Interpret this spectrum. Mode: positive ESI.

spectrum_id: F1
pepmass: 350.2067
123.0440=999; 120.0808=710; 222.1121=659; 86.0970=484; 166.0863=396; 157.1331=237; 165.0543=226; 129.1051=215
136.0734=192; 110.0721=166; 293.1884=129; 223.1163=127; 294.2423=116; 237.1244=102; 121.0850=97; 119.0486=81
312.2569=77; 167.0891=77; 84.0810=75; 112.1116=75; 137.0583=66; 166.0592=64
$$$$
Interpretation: Best ion formula, uncertain: C18H28N3O4+. RT = 225 s.
Annotated peaks: m/z 222.1121 C12H16NO3+; m/z 166.0863 C9H12NO2+; m/z 165.0543 C9H9O3+; m/z 157.1331 C8H17N2O+; m/z 123.0440 C7H7O2+; m/z 119.0486 C8H7O+; m/z 112.1116 C7H14N+; m/z 86.0970 C5H12N+; m/z 84.0810 C5H10N+
Possible structures for C18H27N3O4 [M+H]+ (probability): Leu-Ala-Phe, CC(C)CC(N)C(=O)NC(C)C(=O)NC(Cc1ccccc1)C(=O)O, p=0.16; Ala-Leu-Phe, CC(C)CC(NC(=O)C(C)N)C(=O)NC(Cc1ccccc1)C(=O)O, p=0.12; Ile-Ala-Phe, CCC(C)C(N)C(=O)NC(C)C(=O)NC(Cc1ccccc1)C(=O)O, p=0.04; Ala-Ile-Phe, CCC(C)C(NC(=O)C(C)N)C(=O)NC(Cc1ccccc1)C(=O)O, p=0.04; Leu-Phe-Ala, CC(C)CC(N)C(=O)NC(Cc1ccccc1)C(=O)NC(C)C(=O)O, p=0.03; something else, p=0.61

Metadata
Source given for the study: food metagenome
MS platform: maXis
Extract: ethanol
Material: Tomatoes_canned_low_sodium
Method: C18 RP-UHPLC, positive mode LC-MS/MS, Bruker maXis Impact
Food description: tomato
Data set: GFOP - Food - Plate22 grain complex
Keywords: Global FoodOmics, GFOP, grain, complex, metabolome, microbiome
